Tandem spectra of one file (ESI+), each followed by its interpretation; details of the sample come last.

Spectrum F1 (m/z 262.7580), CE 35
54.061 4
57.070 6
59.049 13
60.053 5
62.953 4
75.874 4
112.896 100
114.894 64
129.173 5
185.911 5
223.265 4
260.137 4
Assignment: Formula: undetermined. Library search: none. Retention time: 22.7 min.

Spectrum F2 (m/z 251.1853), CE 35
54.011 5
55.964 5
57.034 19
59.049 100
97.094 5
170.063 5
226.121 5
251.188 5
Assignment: Fragment formulas: 59.049 C3H7O+, 57.034 C3H5O+. Tentatively Tetrapropylene glycol, CC(O)COC(C)COC(C)COC(C)CO (C12H26O5, [M+H]+). Retention time: 22.7 min.
Candidates for C12H26O5 [M+H]+, with the chance of each: 0.65 Tetrapropylene glycol, CC(O)COC(C)COC(C)COC(C)CO; 0.35 other

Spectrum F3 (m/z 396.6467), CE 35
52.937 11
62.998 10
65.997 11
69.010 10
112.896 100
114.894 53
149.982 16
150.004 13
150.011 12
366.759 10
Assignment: Reads as inorganic or metal-containing ion. This scan alone may not settle the call. Retention time: 22.7 min.

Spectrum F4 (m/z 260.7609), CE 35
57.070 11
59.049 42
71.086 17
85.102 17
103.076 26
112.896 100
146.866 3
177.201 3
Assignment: Formula: undetermined. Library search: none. The spectrum may be mixed. Retention time: 22.7 min.

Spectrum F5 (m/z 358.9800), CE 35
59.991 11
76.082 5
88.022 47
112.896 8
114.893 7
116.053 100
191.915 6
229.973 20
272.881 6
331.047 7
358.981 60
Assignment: Probably not a sample metabolite as such: aluminium adduct ion, AlC15H8O7S+. Retention time: 22.7 min.

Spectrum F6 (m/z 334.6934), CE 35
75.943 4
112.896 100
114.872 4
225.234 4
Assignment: Reads as inorganic or metal-containing ion. Retention time: 22.7 min.

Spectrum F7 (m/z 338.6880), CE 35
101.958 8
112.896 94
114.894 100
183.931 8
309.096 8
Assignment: Reads as inorganic or metal-containing ion. Retention time: 22.7 min.

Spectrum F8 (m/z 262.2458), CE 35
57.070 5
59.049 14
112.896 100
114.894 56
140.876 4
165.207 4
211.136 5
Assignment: Ion formula C15H33O3+; adduct and structure open. What was isolated is the M+1 isotope of that ion. The spectrum may be mixed. Retention time: 22.7 min.

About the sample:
Species: Vibrio cholerae
Instrument: Thermo Fusion Orbitrap
Run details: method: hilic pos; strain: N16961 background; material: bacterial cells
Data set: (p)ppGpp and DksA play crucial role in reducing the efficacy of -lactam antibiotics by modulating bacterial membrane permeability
